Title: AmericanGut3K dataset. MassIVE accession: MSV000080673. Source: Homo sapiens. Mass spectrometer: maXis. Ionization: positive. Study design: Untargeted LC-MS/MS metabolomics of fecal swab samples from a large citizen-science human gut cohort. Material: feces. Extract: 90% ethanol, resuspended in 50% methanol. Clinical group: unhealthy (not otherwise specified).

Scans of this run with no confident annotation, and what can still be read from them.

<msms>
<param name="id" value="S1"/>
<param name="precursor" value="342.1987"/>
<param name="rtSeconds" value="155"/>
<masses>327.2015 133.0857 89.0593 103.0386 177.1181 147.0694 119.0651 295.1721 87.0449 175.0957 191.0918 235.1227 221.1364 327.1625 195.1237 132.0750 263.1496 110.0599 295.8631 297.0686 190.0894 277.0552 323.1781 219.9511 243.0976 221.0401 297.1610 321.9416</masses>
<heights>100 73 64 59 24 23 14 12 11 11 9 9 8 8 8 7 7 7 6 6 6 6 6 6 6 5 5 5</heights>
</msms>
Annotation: Fragments with one fitting formula: 103.0386 C4H7O3+, 89.0593 C4H9O2+, 87.0449 C4H7O2+.

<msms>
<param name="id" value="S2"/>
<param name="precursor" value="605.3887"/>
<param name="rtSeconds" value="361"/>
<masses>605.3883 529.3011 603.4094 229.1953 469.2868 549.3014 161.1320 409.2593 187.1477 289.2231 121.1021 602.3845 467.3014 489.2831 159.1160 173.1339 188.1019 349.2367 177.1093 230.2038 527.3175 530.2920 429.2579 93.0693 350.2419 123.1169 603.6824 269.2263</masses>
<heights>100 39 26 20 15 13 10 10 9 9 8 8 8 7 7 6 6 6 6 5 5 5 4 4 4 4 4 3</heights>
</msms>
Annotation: Best ion formula, uncertain: C29H58NaO11+. Another ion of the same compound would help confirm this.

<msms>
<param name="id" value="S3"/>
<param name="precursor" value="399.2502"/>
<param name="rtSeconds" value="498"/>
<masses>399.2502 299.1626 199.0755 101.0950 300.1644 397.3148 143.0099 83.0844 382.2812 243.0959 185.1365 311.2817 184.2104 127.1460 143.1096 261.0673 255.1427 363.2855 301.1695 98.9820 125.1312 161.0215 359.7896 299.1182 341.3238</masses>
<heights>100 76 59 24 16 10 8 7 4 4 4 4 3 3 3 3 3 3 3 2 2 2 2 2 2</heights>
<assignment>"precursor" "C12H28O6P+ (piece *OP(=O)(OCCOCCCC)OCCOCCCC)" "" "C6H13O+ (piece *CCOCCCC)" "" "" "C2H8O5P+" "C6H11+" "" "" "" "" "" "" "" "" "" "" "" "" "" "" "" "" ""</assignment>
</msms>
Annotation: [M+H]+ of C18H39O7P, probably Tri(butoxyethyl)phosphate, CCCCOCCOP(=O)(OCCOCCCC)OCCOCCCC. Class: Organic phosphoric acids and derivatives.
Structure candidates for C18H39O7P [M+H]+, most likely first: Tri(butoxyethyl)phosphate, CCCCOCCOP(=O)(OCCOCCCC)OCCOCCCC, p=89% | tris[2-(2-methylpropoxy)ethyl] phosphate, CC(C)COCCOP(=O)(OCCOCC(C)C)OCCOCC(C)C, p=3% | other, p=8%

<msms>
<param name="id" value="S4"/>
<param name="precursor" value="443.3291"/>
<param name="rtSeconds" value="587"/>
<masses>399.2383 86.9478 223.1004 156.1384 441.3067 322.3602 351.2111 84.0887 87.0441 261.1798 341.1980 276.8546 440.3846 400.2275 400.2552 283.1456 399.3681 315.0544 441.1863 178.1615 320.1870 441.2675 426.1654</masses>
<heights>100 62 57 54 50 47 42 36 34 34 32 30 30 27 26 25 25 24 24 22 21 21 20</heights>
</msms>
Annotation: Fragments with one fitting formula: 156.1384 C9H18NO+, 87.0441 C4H7O2+.
